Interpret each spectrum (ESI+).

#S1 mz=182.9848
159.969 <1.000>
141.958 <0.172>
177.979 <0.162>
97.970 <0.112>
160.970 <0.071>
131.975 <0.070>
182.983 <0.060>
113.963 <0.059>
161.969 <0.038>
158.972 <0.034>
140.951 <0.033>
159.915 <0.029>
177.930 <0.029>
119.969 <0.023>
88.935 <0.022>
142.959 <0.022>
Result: Reads as inorganic or metal-containing ion. It comes off at 10.0 min.

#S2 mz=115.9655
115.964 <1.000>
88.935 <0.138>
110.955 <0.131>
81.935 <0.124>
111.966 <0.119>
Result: Reads as inorganic or metal-containing ion. This scan alone may not settle the call. It comes off at 10.0 min.

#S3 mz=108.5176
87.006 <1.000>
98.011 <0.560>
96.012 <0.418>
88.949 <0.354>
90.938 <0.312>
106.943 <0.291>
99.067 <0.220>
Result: Reads as inorganic or metal-containing ion. This scan alone may not settle the call. It comes off at 10.0 min.

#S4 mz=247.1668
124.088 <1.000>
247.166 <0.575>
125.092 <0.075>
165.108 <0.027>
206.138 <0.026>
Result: Ion formula C12H19N6+; adduct and structure open. This scan alone may not settle the call. It comes off at 10.0 min.
Fragment ions: m/z 247.166 C12H19N6+ (precursor); m/z 124.088 C6H10N3+

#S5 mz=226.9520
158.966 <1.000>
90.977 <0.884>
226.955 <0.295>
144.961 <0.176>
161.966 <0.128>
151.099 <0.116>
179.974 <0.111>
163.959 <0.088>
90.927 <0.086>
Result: Reads as inorganic or metal-containing ion. It comes off at 9.9 min.

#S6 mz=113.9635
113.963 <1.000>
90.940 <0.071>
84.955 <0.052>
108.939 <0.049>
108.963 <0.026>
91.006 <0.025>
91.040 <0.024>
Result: Reads as inorganic or metal-containing ion. It comes off at 10.0 min.

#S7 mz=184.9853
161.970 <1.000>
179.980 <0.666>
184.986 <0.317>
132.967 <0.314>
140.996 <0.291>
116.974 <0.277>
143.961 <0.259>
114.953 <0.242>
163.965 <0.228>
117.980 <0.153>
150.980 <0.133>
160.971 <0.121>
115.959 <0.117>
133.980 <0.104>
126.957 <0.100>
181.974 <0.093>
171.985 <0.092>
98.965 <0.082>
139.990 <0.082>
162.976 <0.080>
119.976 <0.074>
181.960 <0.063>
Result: Reads as inorganic or metal-containing ion. It comes off at 10.0 min.

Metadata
Organism: Homo sapiens
MS platform: maXis
Extract: 80% methanol
Clinical group: deceased
Method: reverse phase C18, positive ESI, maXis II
Treatment: decomposition of donor body outdoors
Material: skin swab
Data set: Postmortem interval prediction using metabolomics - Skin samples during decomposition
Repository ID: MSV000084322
